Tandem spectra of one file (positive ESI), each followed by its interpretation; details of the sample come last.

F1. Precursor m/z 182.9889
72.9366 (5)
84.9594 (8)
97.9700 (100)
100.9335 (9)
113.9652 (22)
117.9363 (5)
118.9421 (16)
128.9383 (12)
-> Reads as inorganic or metal-containing ion. Confidence 0.80. It comes off at 1.4 min.

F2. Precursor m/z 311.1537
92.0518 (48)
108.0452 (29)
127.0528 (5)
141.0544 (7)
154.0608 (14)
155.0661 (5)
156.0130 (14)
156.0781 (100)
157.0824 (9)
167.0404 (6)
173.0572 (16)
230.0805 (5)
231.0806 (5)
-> Tentative composition C19H20FN2O+. This scan alone may not settle the call. Some main peaks are unassigned, so the spectrum may be mixed. It comes off at 4.3 min.

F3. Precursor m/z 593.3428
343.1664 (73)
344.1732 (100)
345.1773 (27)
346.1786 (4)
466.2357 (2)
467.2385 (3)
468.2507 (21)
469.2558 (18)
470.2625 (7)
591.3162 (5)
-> Ion C33H45N4O6+, likely [M+H]+ of C33H44N4O6; structure open. Likely class: Tetrapyrroles and derivatives. Confidence 0.88. It comes off at 4.4 min.
Fragment ions: 344.1732 = C22H22N3O+; 469.2558 = C28H37O6+; 470.2625 = C26H36N3O5+
Possible structures for C33H44N4O6 [M+H]+ (probability): CCC1=C(C)C(=O)NC1CC1=NC(=Cc2[nH]c(CC3NC(=O)C(CC)C3C)c(C)c2CCC(=O)O)C(CCC(=O)O)=C1C (in silico), p=0.12; CCC=C(C)C(Cc1[nH]c(C=C2N=C(CC3NC(=O)C(C)=C3CC)C(C)=C2CCC(=O)O)c(CCC(=O)O)c1C)NC=O, p=0.04; not listed, p=0.84

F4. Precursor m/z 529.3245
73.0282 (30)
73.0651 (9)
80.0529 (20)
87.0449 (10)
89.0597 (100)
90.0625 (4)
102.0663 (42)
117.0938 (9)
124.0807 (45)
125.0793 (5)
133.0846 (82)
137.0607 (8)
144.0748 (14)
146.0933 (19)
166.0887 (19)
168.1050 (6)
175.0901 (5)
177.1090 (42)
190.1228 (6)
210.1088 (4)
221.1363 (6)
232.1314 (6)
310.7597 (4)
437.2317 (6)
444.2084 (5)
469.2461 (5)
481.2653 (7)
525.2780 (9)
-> Tentative composition C24H49O12+. Confidence 0.66. It comes off at 4.9 min.
Fragment ions: 73.0282 = C3H5O2+; 73.0651 = C4H9O+; 87.0449 = C4H7O2+; 89.0597 = C4H9O2+; 137.0607 = C8H9O2+; 221.1363 = C10H21O5+; 481.2653 = C22H41O11+
Possible structures for C12H24O6 [2M+H]+ (probability): 18-Crown-6, C1COCCOCCOCCOCCOCCO1, p=0.30; not listed, p=0.70

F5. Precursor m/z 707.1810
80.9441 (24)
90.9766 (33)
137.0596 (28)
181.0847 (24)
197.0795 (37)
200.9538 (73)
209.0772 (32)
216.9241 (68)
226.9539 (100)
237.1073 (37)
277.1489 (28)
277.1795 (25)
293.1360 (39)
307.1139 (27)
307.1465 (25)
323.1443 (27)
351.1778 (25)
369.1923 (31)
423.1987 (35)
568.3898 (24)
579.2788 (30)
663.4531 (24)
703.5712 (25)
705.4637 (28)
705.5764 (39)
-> Tentative composition C30H36NaO18+. This ion alone may not settle the call. It comes off at 10.0 min.

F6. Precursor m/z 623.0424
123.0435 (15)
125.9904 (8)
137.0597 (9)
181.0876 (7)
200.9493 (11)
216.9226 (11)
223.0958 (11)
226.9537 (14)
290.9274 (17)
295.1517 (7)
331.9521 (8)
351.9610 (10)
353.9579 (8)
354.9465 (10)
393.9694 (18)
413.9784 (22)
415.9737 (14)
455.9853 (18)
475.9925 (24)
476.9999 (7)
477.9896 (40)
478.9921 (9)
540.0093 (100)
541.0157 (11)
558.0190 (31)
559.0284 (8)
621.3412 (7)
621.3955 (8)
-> Reads as inorganic or metal-containing ion. This scan alone may not settle the call. Confidence 0.63. It comes off at 10.1 min.

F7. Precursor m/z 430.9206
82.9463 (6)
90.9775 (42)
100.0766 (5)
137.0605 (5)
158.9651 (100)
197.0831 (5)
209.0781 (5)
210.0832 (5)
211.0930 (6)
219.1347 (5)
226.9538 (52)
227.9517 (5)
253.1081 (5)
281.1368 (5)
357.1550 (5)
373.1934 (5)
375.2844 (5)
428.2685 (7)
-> Reads as inorganic or metal-containing ion. Confidence 0.80. It comes off at 10.6 min.

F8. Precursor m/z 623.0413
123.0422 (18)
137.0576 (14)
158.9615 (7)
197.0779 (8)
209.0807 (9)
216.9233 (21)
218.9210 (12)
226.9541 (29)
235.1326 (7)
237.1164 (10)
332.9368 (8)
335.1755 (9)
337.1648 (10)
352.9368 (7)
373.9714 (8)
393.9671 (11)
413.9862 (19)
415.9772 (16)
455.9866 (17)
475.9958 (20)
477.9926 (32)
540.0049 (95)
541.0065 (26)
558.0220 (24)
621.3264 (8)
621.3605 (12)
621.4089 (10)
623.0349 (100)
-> Reads as inorganic or metal-containing ion. This scan alone may not settle the call. Confidence 0.70. It comes off at 10.6 min.

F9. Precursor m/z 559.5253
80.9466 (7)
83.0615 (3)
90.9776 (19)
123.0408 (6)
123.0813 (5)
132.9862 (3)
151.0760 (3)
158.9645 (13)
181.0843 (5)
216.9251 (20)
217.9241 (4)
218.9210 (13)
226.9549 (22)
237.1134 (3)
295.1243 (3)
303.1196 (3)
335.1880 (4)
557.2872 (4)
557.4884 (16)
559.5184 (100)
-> Reads as inorganic or metal-containing ion. This scan alone may not settle the call. Confidence 0.65. It comes off at 10.9 min.

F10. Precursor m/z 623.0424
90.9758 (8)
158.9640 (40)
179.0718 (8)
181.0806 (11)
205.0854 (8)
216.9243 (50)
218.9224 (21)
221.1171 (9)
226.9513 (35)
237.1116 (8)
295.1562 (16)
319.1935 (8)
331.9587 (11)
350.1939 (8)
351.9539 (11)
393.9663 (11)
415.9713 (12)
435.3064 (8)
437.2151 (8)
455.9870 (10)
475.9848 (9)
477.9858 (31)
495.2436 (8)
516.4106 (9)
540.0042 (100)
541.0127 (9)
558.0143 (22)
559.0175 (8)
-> Reads as inorganic or metal-containing ion. This scan alone may not settle the call. Confidence 0.74. It comes off at 11.1 min.

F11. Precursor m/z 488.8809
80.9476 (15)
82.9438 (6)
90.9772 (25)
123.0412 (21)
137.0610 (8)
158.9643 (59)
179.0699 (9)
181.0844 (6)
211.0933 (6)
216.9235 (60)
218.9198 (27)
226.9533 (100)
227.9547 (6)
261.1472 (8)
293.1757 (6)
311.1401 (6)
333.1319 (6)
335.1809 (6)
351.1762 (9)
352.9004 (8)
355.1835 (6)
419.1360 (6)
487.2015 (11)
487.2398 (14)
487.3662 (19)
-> Reads as inorganic or metal-containing ion. Confidence 0.80. It comes off at 11.2 min.

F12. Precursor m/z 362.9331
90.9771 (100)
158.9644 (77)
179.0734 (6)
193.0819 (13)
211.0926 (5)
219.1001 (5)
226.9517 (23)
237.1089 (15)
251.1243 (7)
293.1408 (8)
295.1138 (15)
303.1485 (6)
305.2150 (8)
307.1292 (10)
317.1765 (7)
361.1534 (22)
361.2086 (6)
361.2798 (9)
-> Reads as inorganic or metal-containing ion. Confidence 0.80. It comes off at 11.3 min.

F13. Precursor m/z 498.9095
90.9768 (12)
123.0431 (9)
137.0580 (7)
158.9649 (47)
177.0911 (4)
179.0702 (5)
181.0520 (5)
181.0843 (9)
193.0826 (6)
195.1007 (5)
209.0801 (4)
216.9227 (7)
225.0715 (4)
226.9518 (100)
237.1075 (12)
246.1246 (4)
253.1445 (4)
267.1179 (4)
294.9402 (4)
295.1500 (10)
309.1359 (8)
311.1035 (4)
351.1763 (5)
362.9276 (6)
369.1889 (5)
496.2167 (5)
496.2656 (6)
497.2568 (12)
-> Reads as salt cluster ion (C7H7O14Na8+). Confidence 0.64. It comes off at 11.5 min.

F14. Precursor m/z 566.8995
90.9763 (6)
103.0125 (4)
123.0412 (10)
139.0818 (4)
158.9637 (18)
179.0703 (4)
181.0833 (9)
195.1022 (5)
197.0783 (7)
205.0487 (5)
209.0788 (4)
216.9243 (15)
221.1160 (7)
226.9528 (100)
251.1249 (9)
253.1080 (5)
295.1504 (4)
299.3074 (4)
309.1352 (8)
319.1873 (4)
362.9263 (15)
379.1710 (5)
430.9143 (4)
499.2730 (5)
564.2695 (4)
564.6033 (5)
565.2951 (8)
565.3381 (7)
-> Reads as inorganic or metal-containing ion. This scan alone may not settle the call. Confidence 0.68. It comes off at 11.6 min.

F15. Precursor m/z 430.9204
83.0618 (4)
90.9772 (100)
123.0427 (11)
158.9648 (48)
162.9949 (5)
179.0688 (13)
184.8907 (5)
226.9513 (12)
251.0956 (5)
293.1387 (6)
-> Reads as salt cluster ion (C6H6O12Na7+). Confidence 0.84. It comes off at 11.7 min.

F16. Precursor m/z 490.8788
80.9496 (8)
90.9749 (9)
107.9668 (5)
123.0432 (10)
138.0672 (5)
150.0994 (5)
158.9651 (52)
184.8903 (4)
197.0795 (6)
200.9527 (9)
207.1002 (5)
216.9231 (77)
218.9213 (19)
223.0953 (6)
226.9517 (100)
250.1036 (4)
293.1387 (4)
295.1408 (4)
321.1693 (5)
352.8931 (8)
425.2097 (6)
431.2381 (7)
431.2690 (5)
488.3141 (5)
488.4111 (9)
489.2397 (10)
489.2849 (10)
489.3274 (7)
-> Reads as inorganic or metal-containing ion. Confidence 0.80. It comes off at 11.8 min.

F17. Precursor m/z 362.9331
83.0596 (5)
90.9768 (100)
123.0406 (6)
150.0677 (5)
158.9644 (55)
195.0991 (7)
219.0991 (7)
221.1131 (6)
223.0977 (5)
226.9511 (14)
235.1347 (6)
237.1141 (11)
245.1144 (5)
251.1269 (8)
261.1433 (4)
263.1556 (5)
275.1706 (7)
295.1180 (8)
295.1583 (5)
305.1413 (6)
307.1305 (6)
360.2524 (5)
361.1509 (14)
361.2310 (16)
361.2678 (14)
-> Reads as inorganic or metal-containing ion. Confidence 0.80. It comes off at 11.8 min.

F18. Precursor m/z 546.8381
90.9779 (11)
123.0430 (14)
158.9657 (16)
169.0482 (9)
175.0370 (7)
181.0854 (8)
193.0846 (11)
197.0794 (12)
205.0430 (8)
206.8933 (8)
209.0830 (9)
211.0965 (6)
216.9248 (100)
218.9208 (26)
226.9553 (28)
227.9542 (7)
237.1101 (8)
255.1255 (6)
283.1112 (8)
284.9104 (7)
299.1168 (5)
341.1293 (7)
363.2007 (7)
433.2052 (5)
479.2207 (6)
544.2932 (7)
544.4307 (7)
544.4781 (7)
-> Reads as inorganic or metal-containing ion. This scan alone may not settle the call. Confidence 0.73. It comes off at 11.9 min.

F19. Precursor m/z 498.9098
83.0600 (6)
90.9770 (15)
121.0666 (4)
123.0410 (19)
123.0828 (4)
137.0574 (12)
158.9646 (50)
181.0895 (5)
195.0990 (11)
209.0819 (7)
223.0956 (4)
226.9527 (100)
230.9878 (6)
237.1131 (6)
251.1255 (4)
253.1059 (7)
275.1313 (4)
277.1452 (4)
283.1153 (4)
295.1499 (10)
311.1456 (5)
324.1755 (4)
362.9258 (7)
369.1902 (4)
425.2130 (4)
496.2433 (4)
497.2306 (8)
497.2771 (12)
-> Reads as inorganic or metal-containing ion. This scan alone may not settle the call. Confidence 0.63. It comes off at 12.0 min.

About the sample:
Species: Homo sapiens
MS platform: maXis
Preparation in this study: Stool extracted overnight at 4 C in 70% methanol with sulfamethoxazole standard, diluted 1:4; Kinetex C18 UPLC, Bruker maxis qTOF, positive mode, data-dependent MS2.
Material: feces
Clinical group: Crohn's disease
Study: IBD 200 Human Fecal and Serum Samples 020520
